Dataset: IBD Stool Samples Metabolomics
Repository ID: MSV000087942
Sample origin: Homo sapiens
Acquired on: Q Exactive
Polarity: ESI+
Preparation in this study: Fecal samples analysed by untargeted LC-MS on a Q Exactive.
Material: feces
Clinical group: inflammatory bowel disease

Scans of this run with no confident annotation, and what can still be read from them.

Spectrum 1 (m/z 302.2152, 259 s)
Abundant [over 33%]:
165.1640 [C12H21+], 113.0599 [C6H9O2+]
Less abundant [8 to 33%]:
207.1747 [C14H23O+ (C2H9NOS lost)], 189.1643 [C14H21+], 109.1014 [C8H13+], 95.0857 [C7H11+], 81.0701 [C6H9+]
Low abundance [up to 8%]:
285.1882 [C16H29O2S+ (NH3 lost)], 190.1680, 180.1026, 166.1674, 147.1175 [C11H15+], 133.1015 [C10H13+], 123.1172 [C9H15+], 123.0810, 119.0859 [C9H11+], 107.0859 [C8H11+], 97.1013 [C7H13+], 90.9770, 83.0857 [C6H11+], 69.0702 [C5H9+], 67.0546 [C5H7+]
What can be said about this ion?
Ion formula probably C16H32NO2S+. A better scan would help confirm this.

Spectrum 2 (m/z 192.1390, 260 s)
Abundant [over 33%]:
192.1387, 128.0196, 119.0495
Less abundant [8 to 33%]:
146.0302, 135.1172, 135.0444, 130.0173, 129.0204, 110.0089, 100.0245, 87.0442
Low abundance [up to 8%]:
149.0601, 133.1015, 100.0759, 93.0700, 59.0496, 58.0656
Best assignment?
Ion formula probably C12H18NO+. Much of the strong signal is not assigned to this ion.

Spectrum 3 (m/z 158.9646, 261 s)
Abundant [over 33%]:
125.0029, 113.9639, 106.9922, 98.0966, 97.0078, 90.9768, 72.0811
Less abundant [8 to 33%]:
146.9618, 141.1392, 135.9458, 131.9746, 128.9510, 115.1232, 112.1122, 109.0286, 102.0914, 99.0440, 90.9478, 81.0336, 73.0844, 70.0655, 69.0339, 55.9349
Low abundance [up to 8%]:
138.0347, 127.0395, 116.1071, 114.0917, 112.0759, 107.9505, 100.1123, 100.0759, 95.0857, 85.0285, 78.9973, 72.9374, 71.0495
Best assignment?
No confident match or formula.

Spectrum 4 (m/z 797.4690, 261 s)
Abundant [over 33%]:
441.3732 [C30H49O2+], 423.3622 [C30H47O+], 203.1798 [C15H23+], 189.1643 [C14H21+], 141.0186 [C6H5O4+], 109.1014 [C8H13+]
Less abundant [8 to 33%]:
229.1960 [C17H25+], 219.1750 [C15H23O+], 217.1958 [C16H25+], 215.1802 [C16H23+], 207.1749 [C14H23O+], 201.1646 [C15H21+], 177.1643 [C13H21+], 175.1487 [C13H19+], 163.1484 [C12H19+], 163.0602 [C6H11O5+], 161.1329 [C12H17+], 159.0293 [C6H7O5+], 155.0707 [C8H11O3+], 149.1330 [C11H17+], 147.1171 [C11H15+], 145.0497 [C6H9O4+], 139.1124 [C9H15O+], 135.1173 [C10H15+], 133.1018 [C10H13+], 127.0394 [C6H7O3+], 123.1174 [C9H15+], 121.1017 [C9H13+], 119.0860 [C9H11+], 107.0859 [C8H11+], 97.0286 [C5H5O2+], 95.0856 [C7H11+], 91.0392 [C3H7O3+], 85.0285 [C4H5O2+], 81.0702 [C6H9+], 61.0290 [C2H5O2+]
What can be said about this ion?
Tentatively Soyasaponin III, CC1(C)CC(O)C2(C)CCC3(C)C(=CCC4C5(C)CCC(OC6OC(C(=O)O)C(O)C(O)C6OC6OC(CO)C(O)C(O)C6O)C(C)(CO)C5CCC43C)C2C1 or a related isomer (C42H68O14, [M+H]+).
Ranked candidates for C42H68O14 [M+H]+: Soyasaponin III, CC1(C)CC(O)C2(C)CCC3(C)C(=CCC4C5(C)CCC(OC6OC(C(=O)O)C(O)C(O)C6OC6OC(CO)C(O)C(O)C6O)C(C)(CO)C5CCC43C)C2C1, p=0.29 | something else, p=0.71

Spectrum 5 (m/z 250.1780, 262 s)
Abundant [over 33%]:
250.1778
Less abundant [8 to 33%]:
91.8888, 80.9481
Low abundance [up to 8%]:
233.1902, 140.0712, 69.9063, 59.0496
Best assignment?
Composition C13H25NNaO2+; not identified further. This ion alone may not settle the call.

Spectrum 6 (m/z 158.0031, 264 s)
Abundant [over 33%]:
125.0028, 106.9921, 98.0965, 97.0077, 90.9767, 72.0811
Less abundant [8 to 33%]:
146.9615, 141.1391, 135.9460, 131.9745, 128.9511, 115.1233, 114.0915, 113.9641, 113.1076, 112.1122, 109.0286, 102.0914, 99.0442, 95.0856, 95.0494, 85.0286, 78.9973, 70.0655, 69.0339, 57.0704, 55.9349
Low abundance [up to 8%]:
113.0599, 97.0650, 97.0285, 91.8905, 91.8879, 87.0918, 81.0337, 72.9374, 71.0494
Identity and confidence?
Low-mass fragments fit 109.0286 C6H5O2+, 97.0285 C5H5O2+, 85.0286 C4H5O2+, 81.0337 C5H5O+.

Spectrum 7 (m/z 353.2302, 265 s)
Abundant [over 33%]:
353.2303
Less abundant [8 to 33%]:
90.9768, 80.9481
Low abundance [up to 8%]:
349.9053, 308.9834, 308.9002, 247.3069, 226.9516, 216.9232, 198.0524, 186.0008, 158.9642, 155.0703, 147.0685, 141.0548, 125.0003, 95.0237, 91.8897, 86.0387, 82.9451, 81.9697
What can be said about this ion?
Ion formula probably C18H34NaO5+. A better scan would help confirm this.

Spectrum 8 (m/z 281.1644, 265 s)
Abundant [over 33%]:
281.1651 [C18H21N2O+ precursor], 239.1181 [C15H15N2O+ (C3H6 lost)], 225.1024 [C14H13N2O+ (C4H8 lost)]
Less abundant [8 to 33%]:
238.1106 [C15H14N2O+•], 226.1058, 188.1077 [C12H14NO+ (C6H7N lost)], 147.0683 [C9H9NO+•], 146.0603 [C9H8NO+], 82.9451
Low abundance [up to 8%]:
256.9752, 247.2647, 239.7728, 224.0951 [C14H12N2O+•], 198.0913 [C13H12NO+ (C5H9N lost)], 189.1155 [C12H15NO+•], 123.0809 [C8H11O+], 111.0446, 109.1015 [C8H13+], 90.9767, 83.9770, 81.0701 [C6H9+], 71.9339, 57.0704 [C4H9+], 55.0547 [C4H7+]
Identity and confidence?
Ion formula probably C18H21N2O+.

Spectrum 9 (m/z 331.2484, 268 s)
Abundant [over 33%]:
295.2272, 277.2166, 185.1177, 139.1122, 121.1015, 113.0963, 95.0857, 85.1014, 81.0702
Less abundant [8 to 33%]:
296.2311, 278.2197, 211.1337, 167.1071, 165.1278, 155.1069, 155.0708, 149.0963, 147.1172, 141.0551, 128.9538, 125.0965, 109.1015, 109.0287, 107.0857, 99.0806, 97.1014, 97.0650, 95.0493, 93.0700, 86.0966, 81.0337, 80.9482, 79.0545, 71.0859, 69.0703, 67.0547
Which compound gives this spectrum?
Losses from the precursor: 2 H2O to 295.2272, 3 H2O to 277.2166. Low-mass fragments fit 155.1069 C9H15O2+, 139.1122 C9H15O+, 125.0965 C8H13O+, 121.1015 C9H13+, 113.0963 C7H13O+, 109.1015 C8H13+, 109.0287 C6H5O2+, 107.0857 C8H11+, 99.0806 C6H11O+, 97.1014 C7H13+, 97.0650 C6H9O+, 95.0857 C7H11+, 95.0493 C6H7O+, 93.0700 C7H9+, 86.0966 C5H12N+, 85.1014 C6H13+, 81.0702 C6H9+, 81.0337 C5H5O+, 79.0545 C6H7+, 71.0859 C5H11+, 69.0703 C5H9+, 67.0547 C5H7+. Often a marker: 86.0966 (leucine or isoleucine immonium); isomers are possible.

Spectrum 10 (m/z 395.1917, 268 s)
Abundant [over 33%]:
155.0706 [C8H11O3+]
Less abundant [8 to 33%]:
173.0812 [C8H13O4+], 156.0739, 127.0758 [C7H11O2+], 125.0602 [C7H9O2+], 99.0442 [C5H7O2+], 95.0493 [C6H7O+]
Low abundance [up to 8%]:
141.0552 [C7H9O3+], 113.0601, 111.0444, 97.0649 [C6H9O+], 85.0286 [C4H5O2+], 81.0338 [C5H5O+], 75.0444 [C3H7O2+]
Identity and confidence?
Ion C17H31O10+, likely [M+H]+ of C17H30O10; structure open.
Ranked candidates for C17H30O10 [M+H]+: COCC1OC(OC2C3COC(O3)C(OC)C2OC)C(OC)C(OC)C1O (in silico), p=0.10 | COCC1OC(OC2C3COC(O3)C(O)C2OC)C(OC)C(OC)C1OC (in silico), p=0.03 | COCC1OC(OC2C=C(OC)C(O)OC2CO)C(OC)C(OC)C1OC, p=0.03 | COCC1OC(OC2C3COC(O3)C(OC)C2OC)C(O)C(OC)C1OC (in silico), p=0.03 | something else, p=0.81

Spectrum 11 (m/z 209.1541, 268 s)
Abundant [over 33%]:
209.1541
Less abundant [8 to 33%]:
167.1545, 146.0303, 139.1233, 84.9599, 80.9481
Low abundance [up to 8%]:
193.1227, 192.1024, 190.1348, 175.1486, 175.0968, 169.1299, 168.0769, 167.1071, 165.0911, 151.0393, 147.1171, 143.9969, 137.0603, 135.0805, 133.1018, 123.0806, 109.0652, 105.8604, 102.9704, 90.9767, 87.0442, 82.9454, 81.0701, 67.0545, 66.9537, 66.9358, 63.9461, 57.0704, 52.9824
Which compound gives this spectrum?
Ion formula probably C13H21O2+. A better scan would help confirm this.

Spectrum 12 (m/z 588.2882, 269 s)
Abundant [over 33%]:
155.0706 [C8H11O3+]
Less abundant [8 to 33%]:
173.0813 [C8H13O4+], 141.0551 [C7H9O3+], 127.0758 [C7H11O2+], 125.0601 [C7H9O2+], 109.0287 [C6H5O2+], 99.0443 [C5H7O2+], 95.0493 [C6H7O+], 81.0337 [C5H5O+]
Low abundance [up to 8%]:
207.9297, 205.1076 [C9H17O5+], 156.0740, 113.0599 [C6H9O2+], 111.0444 [C6H7O2+], 97.0286 [C5H5O2+], 85.0286 [C4H5O2+], 71.0493
What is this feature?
Ion formula probably C24H46NO15+.

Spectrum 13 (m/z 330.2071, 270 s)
Abundant [over 33%]:
330.2067 [C20H28NO3+ precursor]
Less abundant [8 to 33%]:
155.0706 [C8H11O3+], 123.0444 [C7H7O2+], 86.0966 [C5H12N+]
Low abundance [up to 8%]:
295.2270, 293.2107, 277.2163, 275.2010 [C18H27O2+ (C2HNO lost)], 165.1281 [C11H17O+], 149.0597 [C9H9O2+], 147.1170 [C11H15+], 141.0550 [C7H9O3+], 139.1120 [C9H15O+], 125.0601 [C7H9O2+], 123.0806 [C8H11O+], 121.1014 [C9H13+], 113.0963 [C7H13O+], 113.0598 [C6H9O2+], 112.0760 [C6H10NO+], 111.0442 [C6H7O2+], 109.0286 [C6H5O2+], 107.0855 [C8H11+], 99.0442 [C5H7O2+], 97.0649 [C6H9O+], 95.0858 [C7H11+], 95.0493 [C6H7O+], 90.9767, 85.1013 [C6H13+], 84.0809 [C5H10N+], 81.0701 [C6H9+], 81.0338 [C5H5O+], 80.9481, 71.0495 [C4H7O+], 69.0703 [C5H9+], 67.0546 [C5H7+], 55.0184 [C3H3O+]
Annotation?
Ion formula probably C20H28NO3+.
Ranked candidates for C20H27NO3 [M+H]+: Pipertipine, O=C(CCCCCC=Cc1ccc2c(c1)OCO2)N1CCCCC1, p=0.30 | something else, p=0.70

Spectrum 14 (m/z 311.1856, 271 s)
Abundant [over 33%]:
237.1122 [C13H17O4+ (C4H10O lost)], 209.1177 [C12H17O3+]
Less abundant [8 to 33%]:
255.1230 [C13H19O5+ (C4H8 lost)], 238.1159, 210.1210, 153.0547 [C8H9O3+], 95.0856 [C7H11+], 90.9768, 57.0704 [C4H9+]
Low abundance [up to 8%]:
308.7272, 293.2113, 275.2014, 269.1118, 214.9982, 181.0843, 181.0502 [C9H9O4+], 158.9645, 155.0707 [C8H11O3+], 125.0598 [C7H9O2+], 119.0858 [C9H11+], 111.0443 [C6H7O2+], 109.1015 [C8H13+], 107.9669, 95.0493 [C6H7O+], 91.0545 [C7H7+], 86.0964, 81.0334 [C5H5O+], 67.0547 [C5H7+], 60.0449, 55.9481, 55.9202, 52.0807
What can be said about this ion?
Ion C17H27O5+, likely [M+H]+ of C17H26O5; structure open. A better scan would help confirm this.

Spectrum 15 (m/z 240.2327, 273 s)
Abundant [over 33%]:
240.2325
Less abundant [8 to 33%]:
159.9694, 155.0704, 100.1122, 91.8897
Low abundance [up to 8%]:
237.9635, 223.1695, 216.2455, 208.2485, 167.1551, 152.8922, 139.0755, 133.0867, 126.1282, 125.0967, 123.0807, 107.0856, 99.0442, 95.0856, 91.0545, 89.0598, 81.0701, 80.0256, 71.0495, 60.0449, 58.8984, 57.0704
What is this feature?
Ion formula probably C15H30NO+.

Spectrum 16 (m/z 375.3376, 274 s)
Abundant [over 33%]:
240.2324 [C15H30NO+]
Less abundant [8 to 33%]:
375.3373 [C24H43N2O+ precursor], 241.2358
What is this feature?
Likely benzyl-[3-(dodecanoylamino)propyl]-dimethylazanium, CCCCCCCCCCCC(=O)NCCC[N+](C)(C)Cc1ccccc1 or a close isomer (C24H43N2O, [M]+). Likely class: Benzene and substituted derivatives.
Ranked candidates for C24H43N2O [M]+: benzyl-[3-(dodecanoylamino)propyl]-dimethylazanium, CCCCCCCCCCCC(=O)NCCC[N+](C)(C)Cc1ccccc1, p=0.73 | something else, p=0.27
